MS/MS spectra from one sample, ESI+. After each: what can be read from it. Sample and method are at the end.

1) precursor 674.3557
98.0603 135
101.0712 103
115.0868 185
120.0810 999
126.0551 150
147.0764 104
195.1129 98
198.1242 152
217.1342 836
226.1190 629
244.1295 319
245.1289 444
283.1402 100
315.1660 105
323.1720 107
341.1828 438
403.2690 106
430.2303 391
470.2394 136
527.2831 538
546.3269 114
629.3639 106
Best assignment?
By mass alone: 147.0764 C5H11N2O3+, 126.0551 C6H8NO2+, 120.0810 C8H10N+, 115.0868 C5H11N2O+, 98.0603 C5H8NO+. Often a marker: 120.0810 (phenylalanine immonium); isomers are possible. Ranked ion formulas (unconfirmed): C37H48N5O7+ (97% of fragment height). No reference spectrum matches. tR 135 s.

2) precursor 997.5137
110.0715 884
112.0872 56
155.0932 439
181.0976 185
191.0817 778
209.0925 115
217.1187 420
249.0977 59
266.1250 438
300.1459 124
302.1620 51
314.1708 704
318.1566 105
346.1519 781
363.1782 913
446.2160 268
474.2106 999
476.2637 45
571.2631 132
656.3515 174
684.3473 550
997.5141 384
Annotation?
Tentative composition C46H69N12O13+. tR 135 s.

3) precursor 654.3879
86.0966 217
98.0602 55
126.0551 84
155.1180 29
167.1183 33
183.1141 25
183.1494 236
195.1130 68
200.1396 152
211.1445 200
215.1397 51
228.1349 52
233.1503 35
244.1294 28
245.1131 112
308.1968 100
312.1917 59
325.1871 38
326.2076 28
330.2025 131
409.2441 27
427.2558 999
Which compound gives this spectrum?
By mass alone: 126.0551 C6H8NO2+, 98.0602 C5H8NO+, 86.0966 C5H12N+. Often a marker: 86.0966 (leucine or isoleucine immonium); isomers are possible. No confident formula. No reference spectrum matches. tR 136 s.

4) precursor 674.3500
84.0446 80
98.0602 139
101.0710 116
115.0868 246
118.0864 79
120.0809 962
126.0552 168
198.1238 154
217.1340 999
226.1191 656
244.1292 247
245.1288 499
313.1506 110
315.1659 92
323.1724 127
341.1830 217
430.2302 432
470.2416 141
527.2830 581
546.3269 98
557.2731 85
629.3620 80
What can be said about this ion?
Likely CC(C)C(NC(=O)C(CO)NC(=O)C(CCC(N)=O)NC(=O)C1CCCN1C(=O)C1CCCN1C(=O)C(N)Cc1ccccc1)C(=O)O or a close isomer (C32H47N7O9, [M+H]+). Class: Polypeptides. tR 136 s.
Ranked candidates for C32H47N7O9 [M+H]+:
74% CC(C)C(NC(=O)C(CO)NC(=O)C(CCC(N)=O)NC(=O)C1CCCN1C(=O)C1CCCN1C(=O)C(N)Cc1ccccc1)C(=O)O
26% other

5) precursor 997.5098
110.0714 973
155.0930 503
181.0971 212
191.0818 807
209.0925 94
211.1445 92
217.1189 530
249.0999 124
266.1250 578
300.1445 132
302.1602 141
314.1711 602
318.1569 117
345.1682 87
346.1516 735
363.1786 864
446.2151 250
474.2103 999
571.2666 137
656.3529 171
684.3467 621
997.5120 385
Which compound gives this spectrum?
Tentative composition C46H69N12O13+. tR 136 s.

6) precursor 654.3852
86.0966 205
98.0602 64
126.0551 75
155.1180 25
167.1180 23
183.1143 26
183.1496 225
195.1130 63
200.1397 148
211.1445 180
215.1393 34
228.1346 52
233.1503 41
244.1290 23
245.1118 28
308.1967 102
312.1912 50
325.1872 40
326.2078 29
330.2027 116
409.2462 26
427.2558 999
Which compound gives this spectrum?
Tentatively CCC(C)C(NC(=O)C(N)CC(N)=O)C(=O)N1CCCC1C(=O)N1CCCC1C(=O)NC(CC(C)C)C(=O)NC(C(=O)O)C(C)O or a related isomer (C30H51N7O9, [M+H]+). tR 138 s.
Ranked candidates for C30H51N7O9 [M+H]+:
51% CCC(C)C(NC(=O)C(N)CC(N)=O)C(=O)N1CCCC1C(=O)N1CCCC1C(=O)NC(CC(C)C)C(=O)NC(C(=O)O)C(C)O
6% CC(C)CC(NC(=O)C1CCCN1C(=O)C1CCCN1C(=O)C(CC(C)C)NC(=O)C(N)CC(N)=O)C(=O)NC(C(=O)O)C(C)O
3% CCC(C)C(NC(=O)C1CCCN1C(=O)C1CCCN1C(=O)C(NC(=O)C(N)CC(N)=O)C(C)CC)C(=O)NC(C(=O)O)C(C)O (in silico)
40% other

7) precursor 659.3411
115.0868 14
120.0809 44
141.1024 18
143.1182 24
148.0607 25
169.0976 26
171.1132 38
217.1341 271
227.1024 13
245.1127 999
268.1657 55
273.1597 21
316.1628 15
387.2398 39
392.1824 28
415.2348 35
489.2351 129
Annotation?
Likely CC(NC(=O)C(N)C(C)C)C(=O)N1CCCC1C(=O)NC(Cc1ccccc1)C(=O)N1CCCC1C(=O)NC(CCC(=O)O)C(=O)O or a close isomer (C32H46N6O9, [M+H]+). Class: Carboxylic acids and derivatives. tR 138 s.
Ranked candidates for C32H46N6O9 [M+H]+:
79% CC(NC(=O)C(N)C(C)C)C(=O)N1CCCC1C(=O)NC(Cc1ccccc1)C(=O)N1CCCC1C(=O)NC(CCC(=O)O)C(=O)O
21% other

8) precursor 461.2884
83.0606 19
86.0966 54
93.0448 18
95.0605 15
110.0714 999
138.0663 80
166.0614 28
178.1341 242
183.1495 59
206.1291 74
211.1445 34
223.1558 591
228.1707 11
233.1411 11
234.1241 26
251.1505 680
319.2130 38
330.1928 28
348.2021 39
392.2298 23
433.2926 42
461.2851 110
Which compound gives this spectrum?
By mass alone: 138.0663 C6H8N3O+, 110.0714 C5H8N3+, 86.0966 C5H12N+. Often a marker: 110.0714 (histidine immonium); isomers are possible. No confident formula. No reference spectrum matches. tR 139 s.

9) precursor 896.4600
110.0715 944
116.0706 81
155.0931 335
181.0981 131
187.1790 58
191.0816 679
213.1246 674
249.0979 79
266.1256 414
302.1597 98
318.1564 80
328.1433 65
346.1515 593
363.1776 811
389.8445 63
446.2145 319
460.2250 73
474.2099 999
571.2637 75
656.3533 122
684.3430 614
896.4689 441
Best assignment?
By mass alone: 116.0706 C5H10NO2+, 110.0715 C5H8N3+. Often a marker: 110.0715 (histidine immonium); isomers are possible. No confident formula. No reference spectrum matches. tR 140 s.

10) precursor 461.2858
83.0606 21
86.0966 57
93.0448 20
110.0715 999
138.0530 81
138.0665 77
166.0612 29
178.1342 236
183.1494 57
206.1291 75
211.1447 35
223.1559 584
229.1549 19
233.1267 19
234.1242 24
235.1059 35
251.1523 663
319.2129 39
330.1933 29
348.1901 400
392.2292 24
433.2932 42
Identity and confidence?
By mass alone: 110.0715 C5H8N3+, 86.0966 C5H12N+. Often a marker: 110.0715 (histidine immonium); isomers are possible. No confident formula. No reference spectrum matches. tR 141 s.

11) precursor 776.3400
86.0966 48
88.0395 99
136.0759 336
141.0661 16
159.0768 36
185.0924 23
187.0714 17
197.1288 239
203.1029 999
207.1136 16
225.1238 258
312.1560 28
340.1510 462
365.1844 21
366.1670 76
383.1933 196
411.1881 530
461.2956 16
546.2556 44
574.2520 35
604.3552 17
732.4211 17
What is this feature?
By mass alone: 136.0759 C8H10NO+, 88.0395 C3H6NO2+. Often a marker: 136.0759 (tyrosine immonium); isomers are possible. No confident formula. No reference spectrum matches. tR 142 s.

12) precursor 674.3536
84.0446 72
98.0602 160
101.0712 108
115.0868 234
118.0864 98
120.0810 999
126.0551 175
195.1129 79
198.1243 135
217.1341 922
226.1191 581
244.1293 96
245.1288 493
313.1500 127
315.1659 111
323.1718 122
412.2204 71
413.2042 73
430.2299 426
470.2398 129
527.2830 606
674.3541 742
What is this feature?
Likely CC(C)C(NC(=O)C(CO)NC(=O)C(CCC(N)=O)NC(=O)C1CCCN1C(=O)C1CCCN1C(=O)C(N)Cc1ccccc1)C(=O)O or a close isomer (C32H47N7O9, [M+H]+). Class: Polypeptides. tR 143 s.
Ranked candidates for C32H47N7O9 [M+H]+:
75% CC(C)C(NC(=O)C(CO)NC(=O)C(CCC(N)=O)NC(=O)C1CCCN1C(=O)C1CCCN1C(=O)C(N)Cc1ccccc1)C(=O)O
25% other

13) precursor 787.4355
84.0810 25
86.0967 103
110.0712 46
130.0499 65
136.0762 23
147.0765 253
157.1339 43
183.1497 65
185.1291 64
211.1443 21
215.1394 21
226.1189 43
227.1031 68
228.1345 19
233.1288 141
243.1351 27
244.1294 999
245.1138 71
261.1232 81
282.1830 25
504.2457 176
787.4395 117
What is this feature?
Ion C38H59N8O10+, likely [M+H]+ of C38H58N8O10; structure open. tR 143 s.

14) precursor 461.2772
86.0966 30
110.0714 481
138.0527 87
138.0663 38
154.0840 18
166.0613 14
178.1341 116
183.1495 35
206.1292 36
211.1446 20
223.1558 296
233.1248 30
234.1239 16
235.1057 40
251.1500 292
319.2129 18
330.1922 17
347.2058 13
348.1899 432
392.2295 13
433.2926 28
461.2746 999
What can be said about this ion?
By mass alone: 138.0663 C6H8N3O+, 110.0714 C5H8N3+, 86.0966 C5H12N+. Often a marker: 110.0714 (histidine immonium); isomers are possible. No confident formula. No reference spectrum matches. tR 143 s.

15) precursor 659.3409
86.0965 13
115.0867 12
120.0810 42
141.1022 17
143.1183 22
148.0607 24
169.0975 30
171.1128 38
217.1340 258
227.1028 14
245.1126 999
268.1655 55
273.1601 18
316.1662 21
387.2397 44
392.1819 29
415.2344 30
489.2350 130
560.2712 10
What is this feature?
Likely CC(NC(=O)C(N)C(C)C)C(=O)N1CCCC1C(=O)NC(Cc1ccccc1)C(=O)N1CCCC1C(=O)NC(CCC(=O)O)C(=O)O or a close isomer (C32H46N6O9, [M+H]+). Class: Carboxylic acids and derivatives. tR 144 s.
Ranked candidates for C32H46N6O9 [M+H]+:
79% CC(NC(=O)C(N)C(C)C)C(=O)N1CCCC1C(=O)NC(Cc1ccccc1)C(=O)N1CCCC1C(=O)NC(CCC(=O)O)C(=O)O
21% other

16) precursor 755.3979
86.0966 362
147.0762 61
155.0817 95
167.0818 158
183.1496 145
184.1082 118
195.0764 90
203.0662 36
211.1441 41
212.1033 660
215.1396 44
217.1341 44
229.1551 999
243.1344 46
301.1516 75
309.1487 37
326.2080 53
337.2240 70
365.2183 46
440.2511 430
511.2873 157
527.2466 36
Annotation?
Ion C33H55N8O12+, likely [M+H]+ of C33H54N8O12; structure open. A better scan would help confirm this. tR 147 s.

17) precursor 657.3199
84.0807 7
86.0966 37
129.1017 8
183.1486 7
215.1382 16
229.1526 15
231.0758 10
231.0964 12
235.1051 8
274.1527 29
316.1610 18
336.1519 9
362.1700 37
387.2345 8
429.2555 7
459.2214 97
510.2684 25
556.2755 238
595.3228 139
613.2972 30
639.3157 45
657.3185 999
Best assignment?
Ion C30H46N6NaO9+, likely [M+Na]+ of C30H46N6O9; structure open. tR 148 s.
Ranked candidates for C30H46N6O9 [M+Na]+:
7% CCC(C)C(NC(=O)C1CCCN1C(=O)C1CCC(=O)N1)C(=O)N1CCCC1C(=O)N1CCCC1C(=O)NC(C(=O)O)C(C)O (in silico)
5% CC(C)CC(NC(=O)C1CCCN1C(=O)C1CCC(=O)N1)C(=O)N1CCCC1C(=O)N1CCCC1C(=O)NC(C(=O)O)C(C)O (in silico)
88% other

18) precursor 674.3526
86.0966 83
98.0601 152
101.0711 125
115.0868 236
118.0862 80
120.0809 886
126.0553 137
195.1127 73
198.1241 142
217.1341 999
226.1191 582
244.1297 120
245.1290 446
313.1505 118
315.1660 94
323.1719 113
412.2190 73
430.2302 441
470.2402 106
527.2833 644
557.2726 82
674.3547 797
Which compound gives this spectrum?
Likely CC(C)C(NC(=O)C(CO)NC(=O)C(CCC(N)=O)NC(=O)C1CCCN1C(=O)C1CCCN1C(=O)C(N)Cc1ccccc1)C(=O)O or a close isomer (C32H47N7O9, [M+H]+). tR 149 s.
Ranked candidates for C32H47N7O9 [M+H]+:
75% CC(C)C(NC(=O)C(CO)NC(=O)C(CCC(N)=O)NC(=O)C1CCCN1C(=O)C1CCCN1C(=O)C(N)Cc1ccccc1)C(=O)O
25% other

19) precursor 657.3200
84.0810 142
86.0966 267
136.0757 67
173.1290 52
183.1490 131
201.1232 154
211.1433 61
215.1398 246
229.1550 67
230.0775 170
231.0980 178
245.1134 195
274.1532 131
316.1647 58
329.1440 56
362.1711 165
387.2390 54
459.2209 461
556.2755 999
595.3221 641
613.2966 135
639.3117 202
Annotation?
Precursor loses H2O to 639.3117. Ion C30H46N6NaO9+, likely [M+Na]+ of C30H46N6O9; structure open. tR 149 s.
Ranked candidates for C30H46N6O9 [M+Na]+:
7% CCC(C)C(NC(=O)C1CCCN1C(=O)C1CCC(=O)N1)C(=O)N1CCCC1C(=O)N1CCCC1C(=O)NC(C(=O)O)C(C)O (in silico)
5% CC(C)CC(NC(=O)C1CCCN1C(=O)C1CCC(=O)N1)C(=O)N1CCCC1C(=O)N1CCCC1C(=O)NC(C(=O)O)C(C)O (in silico)
88% other

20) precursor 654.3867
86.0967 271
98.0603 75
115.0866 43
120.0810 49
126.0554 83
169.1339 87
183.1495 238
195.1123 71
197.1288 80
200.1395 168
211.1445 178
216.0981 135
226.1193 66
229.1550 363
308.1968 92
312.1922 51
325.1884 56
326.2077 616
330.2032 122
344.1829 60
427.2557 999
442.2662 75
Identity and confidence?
By mass alone: 169.1339 C9H17N2O+, 126.0554 C6H8NO2+, 98.0603 C5H8NO+, 86.0967 C5H12N+. Often a marker: 86.0967 (leucine or isoleucine immonium); isomers are possible. No confident formula. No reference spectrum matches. tR 149 s.

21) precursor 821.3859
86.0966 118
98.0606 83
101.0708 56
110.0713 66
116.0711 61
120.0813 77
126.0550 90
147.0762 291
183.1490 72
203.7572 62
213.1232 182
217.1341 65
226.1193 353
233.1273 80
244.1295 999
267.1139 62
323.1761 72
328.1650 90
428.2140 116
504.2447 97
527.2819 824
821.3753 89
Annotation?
Tentative composition C37H57N8O11S+. The call may need more than this one scan. tR 150 s.

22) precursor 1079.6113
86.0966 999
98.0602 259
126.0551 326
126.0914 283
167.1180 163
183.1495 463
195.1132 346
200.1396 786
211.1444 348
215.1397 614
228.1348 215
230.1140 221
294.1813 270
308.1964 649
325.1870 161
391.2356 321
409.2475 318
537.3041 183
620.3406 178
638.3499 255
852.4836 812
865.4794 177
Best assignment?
Tentatively CCC(C)C(NC(=O)C(N)CC(N)=O)C(=O)N1CCCC1C(=O)N1CCCC1C(=O)NC(CC(C)C)C(=O)NC(C(=O)NC(CCC(N)=O)C(=O)NC(C(=O)N1CCCC1C(=O)NC(C(=O)O)C(C)C)C(C)O)C(C)O or a related isomer (C49H82N12O15, [M+H]+). tR 153 s.
Ranked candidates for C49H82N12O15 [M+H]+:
29% CCC(C)C(NC(=O)C(N)CC(N)=O)C(=O)N1CCCC1C(=O)N1CCCC1C(=O)NC(CC(C)C)C(=O)NC(C(=O)NC(CCC(N)=O)C(=O)NC(C(=O)N1CCCC1C(=O)NC(C(=O)O)C(C)C)C(C)O)C(C)O
71% other

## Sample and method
Source: Bacillus subtilis
Mass spectrometer: Q Exactive
Medium: LB
Material: whole cells
Study: Bacilus subtilis fungus interaction II
Keywords: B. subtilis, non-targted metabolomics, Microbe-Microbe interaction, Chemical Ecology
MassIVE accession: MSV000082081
